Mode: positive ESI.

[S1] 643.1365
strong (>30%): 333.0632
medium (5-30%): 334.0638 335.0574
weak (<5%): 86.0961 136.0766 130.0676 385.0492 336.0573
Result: Best ion formula, uncertain: C24H28N8NaO8S2+. Confidence 0.79. Retention time: 205 s.
Fragment ions: 86.0961: C5H12N+; 136.0766: C8H10NO+

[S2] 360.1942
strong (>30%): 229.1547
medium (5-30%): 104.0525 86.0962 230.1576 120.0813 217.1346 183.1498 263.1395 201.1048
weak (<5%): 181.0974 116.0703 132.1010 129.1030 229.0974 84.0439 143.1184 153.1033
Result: C16H30N3O4S+; most likely C16H29N3O4S as [M+H]+. No structure assigned. Confidence 0.93. Retention time: 149 s.
Fragment ions: 86.0962: C5H12N+; 104.0525: C4H10NS+; 120.0813: C8H10N+; 181.0974: C9H13N2O2+ loss of C7H17NO2S; 183.1498: C10H19N2O+ loss of C6H11NO3S; 201.1048: C9H17N2OS+ loss of C7H13NO3; 217.1346: C13H17N2O+ loss of C3H13NO3S; 229.1547: C11H21N2O3+ loss of C5H9NOS; 263.1395: C14H19N2O3+ loss of C2H11NOS
Chance of each structure for C16H29N3O4S [M+H]+: Met-Pro-Ile, CCC(C)C(NC(=O)C1CCCN1C(=O)C(N)CCSC)C(=O)O (0.26); Met-Pro-Leu, CSCCC(N)C(=O)N1CCCC1C(=O)NC(CC(C)C)C(=O)O (0.21); none of these (0.53)

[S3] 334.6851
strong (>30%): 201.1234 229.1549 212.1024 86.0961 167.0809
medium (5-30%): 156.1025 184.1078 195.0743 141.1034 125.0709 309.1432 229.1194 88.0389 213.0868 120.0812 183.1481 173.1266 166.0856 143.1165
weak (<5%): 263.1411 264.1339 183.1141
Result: Fragments with one fitting formula: 120.0812 C8H10N+, 88.0389 C3H6NO2+, 86.0961 C5H12N+. Commonly read as 86.0961 (leucine or isoleucine immonium), though other structures fit. Formula: undetermined. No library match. Retention time: 157 s.

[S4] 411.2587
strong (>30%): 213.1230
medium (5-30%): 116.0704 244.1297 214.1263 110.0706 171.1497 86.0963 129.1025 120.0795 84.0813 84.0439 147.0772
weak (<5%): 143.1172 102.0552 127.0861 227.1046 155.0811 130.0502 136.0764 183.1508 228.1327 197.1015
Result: Best ion formula, uncertain: C20H35N4O5+. Confidence 0.51. Retention time: 140 s.
Fragment ions: 84.0439: C4H6NO+; 84.0813: C5H10N+; 86.0963: C5H12N+; 110.0706: C5H8N3+; 116.0704: C5H10NO2+; 129.1025: C6H13N2O+; 143.1172: C7H15N2O+; 147.0772: C5H11N2O3+; 171.1497: C9H19N2O+; 213.1230: C10H17N2O3+ loss of C10H18N2O2; 244.1297: C10H18N3O4+ loss of C10H17NO

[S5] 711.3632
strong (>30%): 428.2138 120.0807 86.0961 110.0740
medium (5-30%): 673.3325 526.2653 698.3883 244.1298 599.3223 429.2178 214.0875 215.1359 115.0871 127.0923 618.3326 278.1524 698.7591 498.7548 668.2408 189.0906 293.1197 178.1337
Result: Fragments with one fitting formula: 120.0807 C8H10N+, 115.0871 C5H11N2O+, 86.0961 C5H12N+. Commonly read as 120.0807 (phenylalanine immonium), 86.0961 (leucine or isoleucine immonium), though other structures fit. Formula: undetermined. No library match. Retention time: 195 s.

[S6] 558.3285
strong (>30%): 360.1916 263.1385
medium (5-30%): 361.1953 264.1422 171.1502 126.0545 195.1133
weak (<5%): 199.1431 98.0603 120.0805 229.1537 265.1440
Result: [M+H]+ of C29H43N5O6; probably CC(C)C(N)C(=O)NC(C(=O)N1CCCC1C(=O)N1CCCC1C(=O)NC(Cc1ccccc1)C(=O)O)C(C)C or a near isomer. Class: Polypeptides. Confidence 0.78. Retention time: 164 s.
Fragment ions: 126.0545: C6H8NO2+; 171.1502: C9H19N2O+; 195.1133: C10H15N2O2+; 263.1385: C14H19N2O3+; 360.1916: C19H26N3O4+ loss of C10H18N2O2
Chance of each structure for C29H43N5O6 [M+H]+: CC(C)C(N)C(=O)NC(C(=O)N1CCCC1C(=O)N1CCCC1C(=O)NC(Cc1ccccc1)C(=O)O)C(C)C (0.78); none of these (0.22)

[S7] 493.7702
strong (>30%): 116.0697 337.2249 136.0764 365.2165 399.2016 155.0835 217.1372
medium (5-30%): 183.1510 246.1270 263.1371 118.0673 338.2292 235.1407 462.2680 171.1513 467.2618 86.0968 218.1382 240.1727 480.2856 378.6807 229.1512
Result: Fragments with one fitting formula: 136.0764 C8H10NO+, 116.0697 C5H10NO2+, 86.0968 C5H12N+. Commonly read as 136.0764 (tyrosine immonium), 86.0968 (leucine or isoleucine immonium), though other structures fit. Formula: undetermined. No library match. Retention time: 191 s.

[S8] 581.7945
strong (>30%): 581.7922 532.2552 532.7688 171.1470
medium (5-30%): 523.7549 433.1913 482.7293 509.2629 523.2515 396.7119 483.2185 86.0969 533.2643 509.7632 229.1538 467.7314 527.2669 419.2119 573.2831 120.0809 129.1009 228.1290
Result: Fragments with one fitting formula: 120.0809 C8H10N+, 86.0969 C5H12N+. Commonly read as 120.0809 (phenylalanine immonium), 86.0969 (leucine or isoleucine immonium), though other structures fit. Formula: undetermined. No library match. Retention time: 188 s.

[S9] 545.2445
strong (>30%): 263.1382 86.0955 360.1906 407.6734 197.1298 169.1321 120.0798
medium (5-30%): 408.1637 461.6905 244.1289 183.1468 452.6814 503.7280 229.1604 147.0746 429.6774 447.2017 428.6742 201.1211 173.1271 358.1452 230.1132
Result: Fragments with one fitting formula: 86.0955 C5H12N+. Commonly read as 86.0955 (leucine or isoleucine immonium), though other structures fit. Formula: undetermined. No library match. Retention time: 181 s.

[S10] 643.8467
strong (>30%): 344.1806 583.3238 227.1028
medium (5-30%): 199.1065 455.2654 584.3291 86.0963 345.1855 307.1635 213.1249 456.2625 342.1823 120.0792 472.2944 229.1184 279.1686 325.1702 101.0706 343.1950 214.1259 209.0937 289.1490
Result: Fragments with one fitting formula: 101.0706 C4H9N2O+, 86.0963 C5H12N+. Commonly read as 86.0963 (leucine or isoleucine immonium), though other structures fit. Formula: undetermined. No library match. Retention time: 180 s.

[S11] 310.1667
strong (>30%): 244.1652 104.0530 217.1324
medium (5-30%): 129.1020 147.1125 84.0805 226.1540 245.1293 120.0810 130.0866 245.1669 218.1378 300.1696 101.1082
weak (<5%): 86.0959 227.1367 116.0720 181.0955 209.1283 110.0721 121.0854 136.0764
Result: Fragments with one fitting formula: 130.0866 C6H12NO2+, 120.0810 C8H10N+, 101.1082 C5H13N2+, 84.0805 C5H10N+. Commonly read as 120.0810 (phenylalanine immonium), 84.0805 (lysine or pipecolate immonium), though other structures fit. Formula: undetermined. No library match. Retention time: 145 s.

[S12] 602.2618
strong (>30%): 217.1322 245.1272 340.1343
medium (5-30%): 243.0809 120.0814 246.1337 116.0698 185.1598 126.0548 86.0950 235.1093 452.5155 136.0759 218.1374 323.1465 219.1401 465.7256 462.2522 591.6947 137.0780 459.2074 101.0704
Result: C29H40N5O7S+; most likely C29H39N5O7S as [M+H]+. No structure assigned. This scan alone may not settle the call. Confidence 0.74. Retention time: 190 s.
Fragment ions: 101.0704: C4H9N2O+; 116.0698: C5H10NO2+; 120.0814: C8H10N+; 126.0548: C6H8NO2+; 136.0759: C8H10NO+; 323.1465: C21H23OS+
Chance of each structure for C29H39N5O7S [M+H]+: CSCCC(NC(=O)C1CCC(=O)N1)C(=O)N1CCCC1C(=O)NC(Cc1ccccc1)C(=O)N1CCCC1C(=O)O (in silico) (0.16); none of these (0.84)

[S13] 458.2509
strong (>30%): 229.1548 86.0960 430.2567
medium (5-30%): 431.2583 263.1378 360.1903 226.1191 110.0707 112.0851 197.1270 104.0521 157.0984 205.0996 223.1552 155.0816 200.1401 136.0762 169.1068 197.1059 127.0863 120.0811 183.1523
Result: Neutral losses: CO to 430.2567. Fragments with one fitting formula: 136.0762 C8H10NO+, 120.0811 C8H10N+, 110.0707 C5H8N3+, 86.0960 C5H12N+. Commonly read as 110.0707 (histidine immonium), 86.0960 (leucine or isoleucine immonium), though other structures fit. Formula: undetermined. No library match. Retention time: 156 s.

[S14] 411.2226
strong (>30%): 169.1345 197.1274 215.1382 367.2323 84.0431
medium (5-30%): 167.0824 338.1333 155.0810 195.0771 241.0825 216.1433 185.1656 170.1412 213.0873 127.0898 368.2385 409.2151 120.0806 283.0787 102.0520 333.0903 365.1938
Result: Best ion formula, uncertain: C19H31N4O6+. This scan alone may not settle the call. Confidence 0.77. Retention time: 177 s.
Fragment ions: 120.0806: C8H10N+; 155.0810: C7H11N2O2+; 167.0824: C8H11N2O2+; 169.1345: C9H17N2O+; 185.1656: C10H21N2O+; 195.0771: C9H11N2O3+; 197.1274: C10H17N2O2+; 213.0873: C9H13N2O4+ loss of C10H18N2O2; 215.1382: C10H19N2O3+ loss of C9H12N2O3; 241.0825: C10H13N2O5+ loss of C9H18N2O; 283.0787: C11H13N3O6+•; 338.1333: C15H20N3O6+ loss of C4H11N; 367.2323: C18H31N4O4+ loss of CO2

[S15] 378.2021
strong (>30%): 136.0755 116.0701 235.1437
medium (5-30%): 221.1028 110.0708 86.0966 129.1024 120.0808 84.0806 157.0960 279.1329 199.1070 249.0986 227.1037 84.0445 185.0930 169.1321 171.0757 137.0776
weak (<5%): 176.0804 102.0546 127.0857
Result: Tentatively Tyr-Val-Pro, CC(C)C(NC(=O)C(N)Cc1ccc(O)cc1)C(=O)N1CCCC1C(=O)O or a related isomer (C19H27N3O5, [M+H]+). Class: Carboxylic acids and derivatives. Confidence 0.51. Retention time: 142 s.
Fragment ions: 84.0445: C4H6NO+; 84.0806: C5H10N+; 86.0966: C5H12N+; 102.0546: C4H8NO2+; 110.0708: C5H8N3+; 116.0701: C5H10NO2+; 120.0808: C8H10N+; 127.0857: C6H11N2O+; 129.1024: C6H13N2O+; 136.0755: C8H10NO+; 171.0757: C7H11N2O3+; 185.0930: C8H13N2O3+ loss of C11H15NO2; 199.1070: C9H15N2O3+ loss of C10H13NO2; 227.1037: C10H15N2O4+ loss of C9H13NO; 235.1437: C13H19N2O2+ loss of C6H9NO3; 279.1329: C14H19N2O4+ loss of C5H9NO
Chance of each structure for C19H27N3O5 [M+H]+: Tyr-Val-Pro, CC(C)C(NC(=O)C(N)Cc1ccc(O)cc1)C(=O)N1CCCC1C(=O)O (0.51); Val-Tyr-Pro, CC(C)C(N)C(=O)NC(Cc1ccc(O)cc1)C(=O)N1CCCC1C(=O)O (0.12); none of these (0.37)

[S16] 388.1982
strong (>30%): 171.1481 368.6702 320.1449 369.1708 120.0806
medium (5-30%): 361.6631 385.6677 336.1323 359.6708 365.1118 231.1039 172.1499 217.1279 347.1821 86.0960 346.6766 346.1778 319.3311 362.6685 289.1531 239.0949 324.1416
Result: Fragments with one fitting formula: 120.0806 C8H10N+, 86.0960 C5H12N+. Commonly read as 120.0806 (phenylalanine immonium), 86.0960 (leucine or isoleucine immonium), though other structures fit. Formula: undetermined. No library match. Retention time: 188 s.

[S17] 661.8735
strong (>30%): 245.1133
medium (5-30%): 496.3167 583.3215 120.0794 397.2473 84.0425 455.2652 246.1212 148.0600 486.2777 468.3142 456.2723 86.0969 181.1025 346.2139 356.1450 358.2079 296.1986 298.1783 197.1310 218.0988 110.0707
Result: Fragments with one fitting formula: 110.0707 C5H8N3+, 86.0969 C5H12N+. Formula: undetermined. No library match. Retention time: 193 s.

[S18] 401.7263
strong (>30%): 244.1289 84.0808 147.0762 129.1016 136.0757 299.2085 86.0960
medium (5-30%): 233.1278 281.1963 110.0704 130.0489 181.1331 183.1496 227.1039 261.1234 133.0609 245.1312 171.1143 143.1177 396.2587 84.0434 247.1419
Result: Fragments with one fitting formula: 147.0762 C5H11N2O3+, 130.0489 C5H8NO3+, 110.0704 C5H8N3+, 86.0960 C5H12N+, 84.0808 C5H10N+, 84.0434 C4H6NO+. Commonly read as 110.0704 (histidine immonium), 86.0960 (leucine or isoleucine immonium), 84.0808 (lysine or pipecolate immonium), though other structures fit. Formula: undetermined. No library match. Retention time: 139 s.

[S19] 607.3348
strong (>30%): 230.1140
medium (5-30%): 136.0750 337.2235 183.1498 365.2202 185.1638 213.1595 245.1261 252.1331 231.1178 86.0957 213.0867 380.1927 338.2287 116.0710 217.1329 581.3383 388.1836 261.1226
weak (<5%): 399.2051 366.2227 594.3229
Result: Fragments with one fitting formula: 116.0710 C5H10NO2+, 86.0957 C5H12N+. Formula: undetermined. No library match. Retention time: 185 s.

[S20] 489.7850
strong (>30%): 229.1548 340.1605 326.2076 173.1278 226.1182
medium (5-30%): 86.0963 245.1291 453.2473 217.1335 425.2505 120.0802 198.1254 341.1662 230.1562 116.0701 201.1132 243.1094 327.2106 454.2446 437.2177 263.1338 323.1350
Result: Fragments with one fitting formula: 120.0802 C8H10N+, 116.0701 C5H10NO2+, 86.0963 C5H12N+. Commonly read as 86.0963 (leucine or isoleucine immonium), though other structures fit. Formula: undetermined. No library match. Retention time: 169 s.

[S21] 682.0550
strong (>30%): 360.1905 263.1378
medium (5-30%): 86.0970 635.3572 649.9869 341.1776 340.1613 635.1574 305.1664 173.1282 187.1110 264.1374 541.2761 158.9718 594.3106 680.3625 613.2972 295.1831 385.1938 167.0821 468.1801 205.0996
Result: Fragments with one fitting formula: 86.0970 C5H12N+. Commonly read as 86.0970 (leucine or isoleucine immonium), though other structures fit. Formula: undetermined. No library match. Retention time: 207 s.

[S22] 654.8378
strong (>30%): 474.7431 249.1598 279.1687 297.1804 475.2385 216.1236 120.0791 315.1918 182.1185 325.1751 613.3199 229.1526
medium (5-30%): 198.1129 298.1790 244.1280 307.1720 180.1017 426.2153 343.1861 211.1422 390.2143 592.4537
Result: Formula: undetermined. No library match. Retention time: 182 s.

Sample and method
Organism or sample type: Cutibacterium acnes
Instrument: maXis
Sample metadata: time: 72 h anaerobic incubation; medium: reinforced clostridial medium with bile salts; material: bacterial culture; method: polar C18 reverse phase, positive ESI, maXis Q-ToF; strain: Propionibacterium acnes HL038PA1; extract: methanol
Project: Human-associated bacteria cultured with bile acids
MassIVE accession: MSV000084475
